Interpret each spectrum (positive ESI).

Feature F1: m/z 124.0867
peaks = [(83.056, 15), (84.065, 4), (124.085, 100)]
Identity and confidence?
Best ion formula, uncertain: C6H10N3+. A better scan would help confirm this. Retention 398 s.

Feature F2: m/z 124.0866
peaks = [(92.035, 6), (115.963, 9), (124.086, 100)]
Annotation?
Ion formula C6H10N3+; adduct and structure open. A better scan would help confirm this. Retention 399 s.

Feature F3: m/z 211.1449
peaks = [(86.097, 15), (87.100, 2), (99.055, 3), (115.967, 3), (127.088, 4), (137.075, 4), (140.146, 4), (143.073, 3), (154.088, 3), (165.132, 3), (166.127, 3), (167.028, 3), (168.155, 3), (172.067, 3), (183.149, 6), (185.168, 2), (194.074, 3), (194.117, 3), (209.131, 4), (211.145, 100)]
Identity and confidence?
Likely formula C11H18N2O2 ([M+H]+, ion C11H19N2O2+). Retention 407 s.

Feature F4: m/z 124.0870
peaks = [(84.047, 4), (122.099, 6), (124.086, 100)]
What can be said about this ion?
Ion formula C6H10N3+; adduct and structure open. A better scan would help confirm this. Retention 432 s.

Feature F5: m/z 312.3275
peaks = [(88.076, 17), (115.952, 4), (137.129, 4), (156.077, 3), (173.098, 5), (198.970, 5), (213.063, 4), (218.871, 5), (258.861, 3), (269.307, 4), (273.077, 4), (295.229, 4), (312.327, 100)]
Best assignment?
Best ion formula, uncertain: C20H42NO+. A better scan would help confirm this. Retention 439 s.

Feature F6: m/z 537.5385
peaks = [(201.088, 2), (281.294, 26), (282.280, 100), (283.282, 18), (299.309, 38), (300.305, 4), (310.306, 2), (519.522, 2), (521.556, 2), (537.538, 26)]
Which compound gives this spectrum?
[M+H]+ of C34H68N2O2; a weak lead is N-[2-(hexadecanoylamino)ethyl]hexadecanamide, CCCCCCCCCCCCCCCC(=O)NCCNC(=O)CCCCCCCCCCCCCCC or something close to it. Class: Fatty Acyls. A better scan would help confirm this. Estimated probability 0.62. Retention 449 s.
Ranked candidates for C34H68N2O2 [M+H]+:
- N-[2-(hexadecanoylamino)ethyl]hexadecanamide, CCCCCCCCCCCCCCCC(=O)NCCNC(=O)CCCCCCCCCCCCCCC (0.62)
- other (0.38)
Peak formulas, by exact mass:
- m/z 537.538 C34H69N2O2+ precursor
- m/z 282.280 C18H36NO+
- m/z 281.294 C18H37N2+

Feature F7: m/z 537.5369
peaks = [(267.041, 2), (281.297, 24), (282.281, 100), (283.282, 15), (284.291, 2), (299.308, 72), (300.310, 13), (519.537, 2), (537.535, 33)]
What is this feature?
[M+H]+ of C34H68N2O2; a weak lead is N-[2-(hexadecanoylamino)ethyl]hexadecanamide, CCCCCCCCCCCCCCCC(=O)NCCNC(=O)CCCCCCCCCCCCCCC or something close to it. Class: Fatty Acyls. Estimated probability 0.66. Retention 450 s.
Ranked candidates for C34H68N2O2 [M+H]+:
- N-[2-(hexadecanoylamino)ethyl]hexadecanamide, CCCCCCCCCCCCCCCC(=O)NCCNC(=O)CCCCCCCCCCCCCCC (0.66)
- other (0.34)
Peak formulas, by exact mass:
- m/z 537.535 C34H69N2O2+ precursor
- m/z 299.308 C18H39N2O+
- m/z 282.281 C18H36NO+
- m/z 281.297 C18H37N2+

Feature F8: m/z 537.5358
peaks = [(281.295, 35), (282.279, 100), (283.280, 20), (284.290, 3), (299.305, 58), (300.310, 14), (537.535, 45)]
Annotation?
[M+H]+ of C34H68N2O2; a weak lead is N-[2-(hexadecanoylamino)ethyl]hexadecanamide, CCCCCCCCCCCCCCCC(=O)NCCNC(=O)CCCCCCCCCCCCCCC or something close to it. Class: Fatty Acyls. Estimated probability 0.67. Retention 450 s.
Ranked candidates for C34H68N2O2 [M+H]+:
- N-[2-(hexadecanoylamino)ethyl]hexadecanamide, CCCCCCCCCCCCCCCC(=O)NCCNC(=O)CCCCCCCCCCCCCCC (0.67)
- other (0.33)
Peak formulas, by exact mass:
- m/z 537.535 C34H69N2O2+ precursor
- m/z 299.305 C18H39N2O+
- m/z 282.279 C18H36NO+
- m/z 281.295 C18H37N2+

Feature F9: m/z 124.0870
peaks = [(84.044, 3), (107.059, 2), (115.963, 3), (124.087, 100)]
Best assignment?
Likely formula C6H9N3 ([M+H]+, ion C6H10N3+). Retention 462 s.

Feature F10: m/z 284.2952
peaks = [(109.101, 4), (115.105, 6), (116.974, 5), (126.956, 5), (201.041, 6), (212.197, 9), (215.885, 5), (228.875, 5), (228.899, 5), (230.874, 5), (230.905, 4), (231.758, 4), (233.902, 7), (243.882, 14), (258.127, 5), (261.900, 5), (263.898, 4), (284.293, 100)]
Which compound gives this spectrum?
Best ion formula, uncertain: C18H38NO+. Retention 463 s.

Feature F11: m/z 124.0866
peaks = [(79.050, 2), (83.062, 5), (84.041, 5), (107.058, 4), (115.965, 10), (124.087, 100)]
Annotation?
Ion formula C6H10N3+; adduct and structure open. Retention 464 s.

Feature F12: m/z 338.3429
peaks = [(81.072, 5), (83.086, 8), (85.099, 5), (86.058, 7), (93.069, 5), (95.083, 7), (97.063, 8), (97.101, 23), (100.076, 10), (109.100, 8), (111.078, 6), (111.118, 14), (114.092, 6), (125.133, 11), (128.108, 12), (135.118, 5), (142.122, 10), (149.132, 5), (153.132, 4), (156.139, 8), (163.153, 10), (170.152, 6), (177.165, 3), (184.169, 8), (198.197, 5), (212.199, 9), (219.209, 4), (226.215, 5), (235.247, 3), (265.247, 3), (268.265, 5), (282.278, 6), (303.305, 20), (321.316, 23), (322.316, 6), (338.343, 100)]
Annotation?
Tentatively the lipid FA 22:1 amide (C22H43NO, [M+H]+). Estimated probability 0.58. Retention 465 s.
Peak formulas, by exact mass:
- m/z 338.343 C22H44NO+ precursor
- m/z 321.316 C22H41O+ (NH3 lost)
- m/z 303.305 C22H39+ (H2O + NH3 lost)
- m/z 282.278 C18H36NO+ (C4H8 lost)
- m/z 268.265 C17H34NO+ (C5H10 lost)
- m/z 226.215 C14H28NO+
- m/z 212.199 C13H26NO+
- m/z 184.169 C11H22NO+
- m/z 177.165 C13H21+
- m/z 156.139 C9H18NO+
- m/z 149.132 C11H17+
- m/z 142.122 C8H16NO+
- m/z 135.118 C10H15+
- m/z 125.133 C9H17+
- m/z 114.092 C6H12NO+
- m/z 109.100 C8H13+
- m/z 100.076 C5H10NO+
- m/z 97.101 C7H13+
- m/z 93.069 C7H9+
- m/z 83.086 C6H11+

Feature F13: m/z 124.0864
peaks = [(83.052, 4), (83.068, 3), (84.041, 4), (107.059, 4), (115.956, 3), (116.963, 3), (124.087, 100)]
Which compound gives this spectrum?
Best ion formula, uncertain: C6H10N3+. Retention 465 s.

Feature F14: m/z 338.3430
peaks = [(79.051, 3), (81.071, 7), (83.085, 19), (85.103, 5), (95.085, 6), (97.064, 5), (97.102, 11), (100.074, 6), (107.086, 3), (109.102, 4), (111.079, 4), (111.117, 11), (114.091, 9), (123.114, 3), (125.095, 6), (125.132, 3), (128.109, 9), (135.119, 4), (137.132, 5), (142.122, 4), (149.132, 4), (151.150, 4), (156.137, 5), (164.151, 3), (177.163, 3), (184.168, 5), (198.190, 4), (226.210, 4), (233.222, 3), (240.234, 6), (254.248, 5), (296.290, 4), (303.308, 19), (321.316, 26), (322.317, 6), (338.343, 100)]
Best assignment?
Tentatively the lipid FA 22:1 amide (C22H43NO, [M+H]+). Estimated probability 0.70. Retention 467 s.
Peak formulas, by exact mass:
- m/z 338.343 C22H44NO+ precursor
- m/z 321.316 C22H41O+ (NH3 lost)
- m/z 254.248 C16H32NO+ (C6H12 lost)
- m/z 240.234 C15H30NO+ (C7H14 lost)
- m/z 177.163 C13H21+
- m/z 156.137 C9H18NO+
- m/z 149.132 C11H17+
- m/z 142.122 C8H16NO+
- m/z 137.132 C10H17+
- m/z 125.132 C9H17+
- m/z 125.095 C8H13O+
- m/z 114.091 C6H12NO+
- m/z 111.117 C8H15+
- m/z 111.079 C7H11O+
- m/z 109.102 C8H13+
- m/z 107.086 C8H11+
- m/z 97.102 C7H13+
- m/z 97.064 C6H9O+
- m/z 95.085 C7H11+
- m/z 83.085 C6H11+

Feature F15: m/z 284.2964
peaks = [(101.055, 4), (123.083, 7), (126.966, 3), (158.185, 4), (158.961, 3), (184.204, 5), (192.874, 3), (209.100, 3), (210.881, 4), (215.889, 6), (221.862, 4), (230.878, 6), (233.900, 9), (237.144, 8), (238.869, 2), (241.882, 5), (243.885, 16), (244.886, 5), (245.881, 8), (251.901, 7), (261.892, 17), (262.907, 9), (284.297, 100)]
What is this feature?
Ion formula C18H38NO+; adduct and structure open. A better scan would help confirm this. Retention 467 s.

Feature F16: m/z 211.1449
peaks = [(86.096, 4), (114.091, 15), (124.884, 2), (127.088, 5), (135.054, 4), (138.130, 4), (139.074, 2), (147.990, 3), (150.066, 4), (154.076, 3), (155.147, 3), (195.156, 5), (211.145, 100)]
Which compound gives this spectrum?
[M+H]+ of C11H18N2O2; a weak lead is Cyclo(proline-leucine), CC(C)CC1NC(=O)C2CCCN2C1=O or something close to it. Estimated probability 0.56. Retention 470 s.
Ranked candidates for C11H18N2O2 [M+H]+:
- Cyclo(proline-leucine), CC(C)CC1NC(=O)C2CCCN2C1=O (0.56)
- CCCCC1NC(=O)C2CCCN2C1=O (0.05)
- other (0.39)
Peak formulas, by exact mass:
- m/z 211.145 C11H19N2O2+ precursor
- m/z 150.066 C9H10O2+•
- m/z 127.088 C6H11N2O+ (C5H8O lost)
- m/z 114.091 C6H12NO+ (C5H7NO lost)
- m/z 86.096 C5H12N+

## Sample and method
Species named by the depositors: Homo sapiens
Instrument: maXis
This injection: extract: SPE, 100% methanol elution; material: culture supernatant; strain: Rhodococcus erythropolis SK121; setting: aerobic; method: C18 reverse phase, positive ESI, maXis Impact HD; medium: reinforced clostridial medium
Title: HMP cultures full set
MassIVE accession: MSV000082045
